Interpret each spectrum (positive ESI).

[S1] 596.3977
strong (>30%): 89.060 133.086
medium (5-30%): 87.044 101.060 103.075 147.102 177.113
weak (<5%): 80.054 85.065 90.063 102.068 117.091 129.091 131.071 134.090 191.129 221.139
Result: By mass alone: 147.102 C7H15O3+, 103.075 C5H11O2+, 101.060 C5H9O2+, 89.060 C4H9O2+, 87.044 C4H7O2+. No formula scored well. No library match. It comes off at 7.5 min.

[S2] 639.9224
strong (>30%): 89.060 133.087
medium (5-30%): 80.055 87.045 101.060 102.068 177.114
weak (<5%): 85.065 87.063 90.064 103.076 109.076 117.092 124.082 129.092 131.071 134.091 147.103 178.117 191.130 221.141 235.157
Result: By mass alone: 89.060 C4H9O2+, 87.045 C4H7O2+. No formula scored well. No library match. It comes off at 7.5 min.

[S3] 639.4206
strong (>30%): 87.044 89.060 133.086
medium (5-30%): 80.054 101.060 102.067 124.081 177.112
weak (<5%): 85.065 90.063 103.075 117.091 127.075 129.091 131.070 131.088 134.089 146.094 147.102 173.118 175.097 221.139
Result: By mass alone: 101.060 C5H9O2+, 89.060 C4H9O2+, 87.044 C4H7O2+. No formula scored well. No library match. It comes off at 7.5 min.

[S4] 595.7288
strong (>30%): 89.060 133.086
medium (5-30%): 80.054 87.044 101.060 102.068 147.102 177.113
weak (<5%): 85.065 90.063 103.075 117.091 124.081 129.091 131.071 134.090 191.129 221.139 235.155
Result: By mass alone: 147.102 C7H15O3+, 101.060 C5H9O2+, 89.060 C4H9O2+, 87.044 C4H7O2+. No formula scored well. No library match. It comes off at 7.5 min.

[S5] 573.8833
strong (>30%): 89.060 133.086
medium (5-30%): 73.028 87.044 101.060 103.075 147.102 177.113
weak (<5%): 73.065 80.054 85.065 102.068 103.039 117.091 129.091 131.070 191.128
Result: By mass alone: 147.102 C7H15O3+, 103.075 C5H11O2+, 101.060 C5H9O2+, 89.060 C4H9O2+, 87.044 C4H7O2+, 73.028 C3H5O2+. No formula scored well. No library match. It comes off at 7.5 min.

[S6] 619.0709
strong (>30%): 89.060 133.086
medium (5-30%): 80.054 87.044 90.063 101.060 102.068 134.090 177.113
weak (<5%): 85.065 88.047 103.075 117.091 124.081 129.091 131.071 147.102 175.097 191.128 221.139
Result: By mass alone: 101.060 C5H9O2+, 89.060 C4H9O2+, 87.044 C4H7O2+. Tentative formulas, best first: C28H20NaO15+ 0.41; C23H24O18P+ 0.22; C30H19O15+ 0.15. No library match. It comes off at 7.5 min.

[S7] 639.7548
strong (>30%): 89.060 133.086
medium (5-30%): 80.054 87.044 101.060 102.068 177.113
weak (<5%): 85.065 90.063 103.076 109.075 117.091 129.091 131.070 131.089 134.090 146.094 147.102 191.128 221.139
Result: By mass alone: 101.060 C5H9O2+, 89.060 C4H9O2+, 87.044 C4H7O2+. No formula scored well. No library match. It comes off at 7.5 min.

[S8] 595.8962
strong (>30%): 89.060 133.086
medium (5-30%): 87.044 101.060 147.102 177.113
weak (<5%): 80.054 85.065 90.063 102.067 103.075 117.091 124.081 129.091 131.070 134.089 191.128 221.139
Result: By mass alone: 147.102 C7H15O3+, 101.060 C5H9O2+, 89.060 C4H9O2+, 87.044 C4H7O2+. No formula scored well. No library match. It comes off at 7.5 min.

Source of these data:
Organism: Escherichia coli
Mass spectrometer: Orbitrap ID-X
Preparation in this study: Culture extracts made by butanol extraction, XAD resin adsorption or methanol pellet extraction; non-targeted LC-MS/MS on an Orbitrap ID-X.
Run details: extract: XAD resin; method: Orbitrap ID-X LC-MS/MS; medium: M20
Title: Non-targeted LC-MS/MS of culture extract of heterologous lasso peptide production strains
